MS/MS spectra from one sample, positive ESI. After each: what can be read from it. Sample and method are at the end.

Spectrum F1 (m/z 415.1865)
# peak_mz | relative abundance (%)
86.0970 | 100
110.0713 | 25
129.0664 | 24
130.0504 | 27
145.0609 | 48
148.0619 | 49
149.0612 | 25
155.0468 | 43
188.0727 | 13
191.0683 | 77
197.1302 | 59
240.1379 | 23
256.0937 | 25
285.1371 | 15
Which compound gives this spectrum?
Fragments with one fitting formula: 86.0970 C5H12N+. Commonly read as 86.0970 (leucine or isoleucine immonium), though other structures fit. Formula candidates: C22H27N2O6+ 0.36. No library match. Retention time: 1.3 min.

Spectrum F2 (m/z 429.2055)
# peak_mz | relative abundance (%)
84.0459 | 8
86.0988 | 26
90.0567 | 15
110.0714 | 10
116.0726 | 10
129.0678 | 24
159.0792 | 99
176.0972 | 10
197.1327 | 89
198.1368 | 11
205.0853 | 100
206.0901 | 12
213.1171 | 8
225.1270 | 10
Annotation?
Fragments with one fitting formula: 116.0726 C5H10NO2+, 90.0567 C3H8NO2+, 86.0988 C5H12N+. Commonly read as 86.0988 (leucine or isoleucine immonium), though other structures fit. No confident formula. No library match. Retention time: 2.5 min.

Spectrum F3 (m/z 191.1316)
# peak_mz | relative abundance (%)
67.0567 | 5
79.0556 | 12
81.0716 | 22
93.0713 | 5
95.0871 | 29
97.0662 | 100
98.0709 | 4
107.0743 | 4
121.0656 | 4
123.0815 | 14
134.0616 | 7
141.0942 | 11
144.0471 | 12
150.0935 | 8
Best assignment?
No confident formula. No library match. Retention time: 2.4 min.

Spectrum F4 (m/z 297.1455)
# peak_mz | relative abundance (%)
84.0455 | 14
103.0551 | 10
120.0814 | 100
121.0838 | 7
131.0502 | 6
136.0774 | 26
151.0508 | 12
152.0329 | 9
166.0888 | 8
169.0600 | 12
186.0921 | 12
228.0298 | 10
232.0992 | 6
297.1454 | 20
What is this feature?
Likely formula C12H22N2O5 ([M+Na]+, ion C12H22N2NaO5+). This ion alone may not settle the call. (p = 0.75). Retention time: 1.5 min.

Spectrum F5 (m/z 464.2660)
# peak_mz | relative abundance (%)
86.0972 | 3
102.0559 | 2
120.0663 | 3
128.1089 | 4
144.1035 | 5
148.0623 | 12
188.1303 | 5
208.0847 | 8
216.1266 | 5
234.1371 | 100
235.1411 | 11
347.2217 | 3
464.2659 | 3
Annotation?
Formula candidates: C25H38NO7+ 0.33. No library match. Retention time: 2.1 min.

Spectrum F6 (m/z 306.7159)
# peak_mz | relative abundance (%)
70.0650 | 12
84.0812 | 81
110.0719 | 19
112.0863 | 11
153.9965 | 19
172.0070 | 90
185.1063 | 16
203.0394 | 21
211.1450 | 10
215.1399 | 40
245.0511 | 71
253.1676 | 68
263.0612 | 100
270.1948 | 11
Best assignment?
Fragments with one fitting formula: 84.0812 C5H10N+, 70.0650 C4H8N+. Commonly read as 84.0812 (lysine or pipecolate immonium), though other structures fit. No confident formula. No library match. Retention time: 0.7 min.

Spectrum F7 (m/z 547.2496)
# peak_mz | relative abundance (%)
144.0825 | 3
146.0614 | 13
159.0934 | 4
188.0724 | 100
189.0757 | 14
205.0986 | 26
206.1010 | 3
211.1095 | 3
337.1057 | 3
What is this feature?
Formula candidates: C24H39N2O12+ 0.12. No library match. Retention time: 1.0 min.

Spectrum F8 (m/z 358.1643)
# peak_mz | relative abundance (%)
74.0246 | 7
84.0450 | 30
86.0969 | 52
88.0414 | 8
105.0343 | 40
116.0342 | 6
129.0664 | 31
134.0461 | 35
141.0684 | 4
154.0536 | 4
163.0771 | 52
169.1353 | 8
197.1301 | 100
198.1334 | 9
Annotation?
Likely formula C15H23N3O7 ([M+H]+, ion C15H24N3O7+). (p = 0.85). Retention time: 1.4 min.

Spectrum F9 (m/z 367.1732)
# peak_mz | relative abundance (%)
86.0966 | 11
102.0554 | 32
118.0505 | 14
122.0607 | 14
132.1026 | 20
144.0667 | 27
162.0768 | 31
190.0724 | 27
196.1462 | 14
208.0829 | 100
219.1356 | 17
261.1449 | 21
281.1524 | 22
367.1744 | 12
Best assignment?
Ion formula probably C14H27N2O9+. (p = 0.65). Retention time: 0.7 min.

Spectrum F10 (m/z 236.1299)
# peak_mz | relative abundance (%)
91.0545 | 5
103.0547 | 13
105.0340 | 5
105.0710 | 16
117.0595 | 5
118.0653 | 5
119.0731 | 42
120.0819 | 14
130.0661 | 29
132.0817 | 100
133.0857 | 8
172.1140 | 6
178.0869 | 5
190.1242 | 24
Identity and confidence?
Precursor loses CH2O2 to 190.1242. [M+H]+ of C13H17NO3; best candidate, uncertain: 2-(3-oxobutylamino)-3-phenylpropanoic acid, CC(=O)CCNC(Cc1ccccc1)C(=O)O. Likely class: Carboxylic acids and derivatives. (p = 0.60). Retention time: 1.0 min.
Chance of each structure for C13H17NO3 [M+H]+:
- 2-(3-oxobutylamino)-3-phenylpropanoic acid, CC(=O)CCNC(Cc1ccccc1)C(=O)O 60%
- not listed 40%

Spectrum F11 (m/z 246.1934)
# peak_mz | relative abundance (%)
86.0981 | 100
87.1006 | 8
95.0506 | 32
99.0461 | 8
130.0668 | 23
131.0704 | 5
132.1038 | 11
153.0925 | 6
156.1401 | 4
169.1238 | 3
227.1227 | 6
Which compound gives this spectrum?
Fragments with one fitting formula: 86.0981 C5H12N+. Commonly read as 86.0981 (leucine or isoleucine immonium), though other structures fit. No confident formula. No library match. Retention time: 2.3 min.

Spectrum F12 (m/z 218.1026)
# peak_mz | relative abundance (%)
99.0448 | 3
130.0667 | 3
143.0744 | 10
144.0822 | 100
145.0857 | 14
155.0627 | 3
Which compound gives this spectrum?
Ion formula probably C13H16NS+. (p = 0.69). Retention time: 1.5 min.

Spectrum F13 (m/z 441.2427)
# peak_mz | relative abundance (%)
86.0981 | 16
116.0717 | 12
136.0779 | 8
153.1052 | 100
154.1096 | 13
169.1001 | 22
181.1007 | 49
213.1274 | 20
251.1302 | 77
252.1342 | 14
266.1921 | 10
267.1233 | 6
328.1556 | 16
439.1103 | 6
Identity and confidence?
Fragments with one fitting formula: 116.0717 C5H10NO2+, 86.0981 C5H12N+. Commonly read as 86.0981 (leucine or isoleucine immonium), though other structures fit. No confident formula. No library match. Retention time: 2.5 min.

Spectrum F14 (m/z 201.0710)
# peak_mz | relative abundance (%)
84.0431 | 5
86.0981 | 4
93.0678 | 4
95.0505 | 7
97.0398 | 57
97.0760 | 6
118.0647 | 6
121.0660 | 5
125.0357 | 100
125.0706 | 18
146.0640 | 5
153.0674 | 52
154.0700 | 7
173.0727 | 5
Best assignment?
Precursor loses CH4S to 153.0674. Formula candidates: C8H13N2O2S+ 0.45. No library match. Retention time: 1.2 min.

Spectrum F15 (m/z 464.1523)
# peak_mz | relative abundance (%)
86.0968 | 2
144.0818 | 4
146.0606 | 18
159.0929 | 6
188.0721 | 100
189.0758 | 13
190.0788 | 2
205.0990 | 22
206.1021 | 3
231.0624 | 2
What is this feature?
Formula candidates: C17H26N3O12+ 0.21. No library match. Retention time: 1.0 min.

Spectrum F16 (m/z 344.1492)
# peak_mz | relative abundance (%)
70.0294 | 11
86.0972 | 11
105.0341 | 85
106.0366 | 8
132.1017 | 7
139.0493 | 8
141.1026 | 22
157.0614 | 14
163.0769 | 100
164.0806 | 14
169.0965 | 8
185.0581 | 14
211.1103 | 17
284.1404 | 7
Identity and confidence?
Fragments with one fitting formula: 86.0972 C5H12N+, 70.0294 C3H4NO+. No confident formula. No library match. Retention time: 1.1 min.

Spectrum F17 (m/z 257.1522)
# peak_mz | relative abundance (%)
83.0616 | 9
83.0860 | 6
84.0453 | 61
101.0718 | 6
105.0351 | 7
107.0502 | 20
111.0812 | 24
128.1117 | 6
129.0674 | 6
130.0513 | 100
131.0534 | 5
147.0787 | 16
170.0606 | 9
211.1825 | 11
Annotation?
Likely formula C12H20N2O4 ([M+H]+, ion C12H21N2O4+). Likely class: Carboxylic acids and derivatives. (p = 0.70). Retention time: 1.5 min.
Chance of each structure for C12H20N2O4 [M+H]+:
- N(2)-[(2E)-3-methylhex-2-enoyl]-glutamine, CCCC(C)=CC(=O)NC(CCC(N)=O)C(=O)O 17%
- 5-amino-2-(hept-2-enoylamino)-5-oxopentanoic acid, CCCCC=CC(=O)NC(CCC(N)=O)C(=O)O (in silico) 6%
- not listed 77%

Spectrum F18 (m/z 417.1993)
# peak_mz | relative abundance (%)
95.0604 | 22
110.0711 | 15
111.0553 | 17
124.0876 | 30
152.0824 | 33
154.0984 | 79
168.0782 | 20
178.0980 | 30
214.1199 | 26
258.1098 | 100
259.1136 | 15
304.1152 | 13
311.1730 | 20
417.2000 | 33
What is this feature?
Precursor loses C8H13NO5 to 214.1199. Formula candidates: C17H29N4O8+ 0.15. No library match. Retention time: 0.4 min.

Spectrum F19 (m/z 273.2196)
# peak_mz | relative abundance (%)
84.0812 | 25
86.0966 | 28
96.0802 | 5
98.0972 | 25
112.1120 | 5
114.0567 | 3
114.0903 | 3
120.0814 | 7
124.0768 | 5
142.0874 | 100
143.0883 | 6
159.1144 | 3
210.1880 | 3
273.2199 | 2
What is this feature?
Likely formula C14H28N2O3 ([M+H]+, ion C14H29N2O3+). (p = 0.84). Retention time: 1.2 min.

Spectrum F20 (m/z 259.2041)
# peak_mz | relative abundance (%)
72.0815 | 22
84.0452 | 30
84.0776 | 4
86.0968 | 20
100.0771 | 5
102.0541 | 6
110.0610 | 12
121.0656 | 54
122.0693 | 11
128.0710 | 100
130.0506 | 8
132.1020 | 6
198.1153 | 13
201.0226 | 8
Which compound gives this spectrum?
Fragments with one fitting formula: 86.0968 C5H12N+, 72.0815 C4H10N+. Commonly read as 86.0968 (leucine or isoleucine immonium), though other structures fit. No confident formula. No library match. Retention time: 0.9 min.

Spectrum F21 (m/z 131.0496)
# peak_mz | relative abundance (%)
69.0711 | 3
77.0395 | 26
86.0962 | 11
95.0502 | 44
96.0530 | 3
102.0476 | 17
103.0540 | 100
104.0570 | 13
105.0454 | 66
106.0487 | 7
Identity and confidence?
Precursor loses CO to 103.0540. No confident formula. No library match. Retention time: 0.5 min.

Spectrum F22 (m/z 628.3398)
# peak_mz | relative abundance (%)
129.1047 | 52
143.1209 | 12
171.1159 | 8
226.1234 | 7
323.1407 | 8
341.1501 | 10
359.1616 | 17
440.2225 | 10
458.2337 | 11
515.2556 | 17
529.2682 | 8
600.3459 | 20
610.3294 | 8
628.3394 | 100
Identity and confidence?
Precursor loses H2O to 610.3294, CO to 600.3459. Fragments with one fitting formula: 129.1047 C6H13N2O+. Formula candidates: C37H46N3O6+ 0.12. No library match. Retention time: 2.3 min.

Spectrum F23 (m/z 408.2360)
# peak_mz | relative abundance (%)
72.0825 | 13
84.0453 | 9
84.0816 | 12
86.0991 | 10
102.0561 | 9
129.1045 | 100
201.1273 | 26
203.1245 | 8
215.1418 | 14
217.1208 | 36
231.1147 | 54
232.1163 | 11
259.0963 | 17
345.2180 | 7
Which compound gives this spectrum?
Fragments with one fitting formula: 129.1045 C6H13N2O+, 84.0816 C5H10N+, 72.0825 C4H10N+. No confident formula. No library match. Retention time: 2.3 min.

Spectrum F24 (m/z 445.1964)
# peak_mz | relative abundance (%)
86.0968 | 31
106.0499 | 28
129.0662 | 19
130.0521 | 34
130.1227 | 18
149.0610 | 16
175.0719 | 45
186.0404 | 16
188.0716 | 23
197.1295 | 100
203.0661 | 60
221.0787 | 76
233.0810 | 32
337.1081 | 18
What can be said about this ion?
Fragments with one fitting formula: 106.0499 C3H8NO3+, 86.0968 C5H12N+. Commonly read as 86.0968 (leucine or isoleucine immonium), though other structures fit. No confident formula. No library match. Retention time: 1.2 min.

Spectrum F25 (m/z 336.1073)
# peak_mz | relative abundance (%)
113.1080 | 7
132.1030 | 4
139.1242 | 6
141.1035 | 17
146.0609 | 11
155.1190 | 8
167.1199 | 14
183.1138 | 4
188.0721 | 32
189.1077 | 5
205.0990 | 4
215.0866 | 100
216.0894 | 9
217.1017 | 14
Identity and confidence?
Likely metal adduct ion. (p = 0.54). Retention time: 0.9 min.

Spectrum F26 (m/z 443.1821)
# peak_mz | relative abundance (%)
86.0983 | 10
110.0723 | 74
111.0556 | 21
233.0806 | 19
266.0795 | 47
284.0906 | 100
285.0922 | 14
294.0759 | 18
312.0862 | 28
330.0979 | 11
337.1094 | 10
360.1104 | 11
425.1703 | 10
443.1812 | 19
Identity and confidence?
Fragments with one fitting formula: 86.0983 C5H12N+. Formula candidates: C23H27N2O7+ 0.40. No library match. Retention time: 1.5 min.

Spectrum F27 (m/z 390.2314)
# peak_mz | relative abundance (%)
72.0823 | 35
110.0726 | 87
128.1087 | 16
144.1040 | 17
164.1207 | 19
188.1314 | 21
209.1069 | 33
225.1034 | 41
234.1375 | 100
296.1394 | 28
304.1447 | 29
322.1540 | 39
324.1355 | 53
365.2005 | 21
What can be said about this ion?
Fragments with one fitting formula: 72.0823 C4H10N+. No confident formula. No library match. Retention time: 2.4 min.

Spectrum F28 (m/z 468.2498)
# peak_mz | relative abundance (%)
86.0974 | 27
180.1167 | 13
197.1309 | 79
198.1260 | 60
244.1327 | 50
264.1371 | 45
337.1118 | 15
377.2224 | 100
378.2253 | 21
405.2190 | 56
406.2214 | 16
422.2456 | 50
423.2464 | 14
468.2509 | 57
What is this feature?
Precursor loses CH2O2 to 422.2456. Formula candidates: C26H34N3O5+ 0.75. Top candidate: [M+H]+ of C26H33N3O5. If C26H34N3O5+: fragment formulas: 377.2224 C24H29N2O2+, 197.1309 C10H17N2O2+. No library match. Retention time: 1.8 min.

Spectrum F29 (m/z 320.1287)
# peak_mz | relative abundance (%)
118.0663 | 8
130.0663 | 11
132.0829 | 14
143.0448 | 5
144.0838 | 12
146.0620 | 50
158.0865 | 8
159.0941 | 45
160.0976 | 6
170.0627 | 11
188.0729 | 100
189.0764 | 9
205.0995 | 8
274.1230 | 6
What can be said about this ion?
Formula candidates: C12H22N3O5S+ 0.46. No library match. Retention time: 1.9 min.

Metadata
Organism or sample type: Homo sapiens
Acquired on: maXis
Preparation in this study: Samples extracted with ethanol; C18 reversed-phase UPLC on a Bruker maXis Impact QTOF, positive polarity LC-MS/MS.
Method: C18 RP-UPLC maXis Impact positive mode
Clinical group: healthy late preterm infant
Material: feces
Keywords: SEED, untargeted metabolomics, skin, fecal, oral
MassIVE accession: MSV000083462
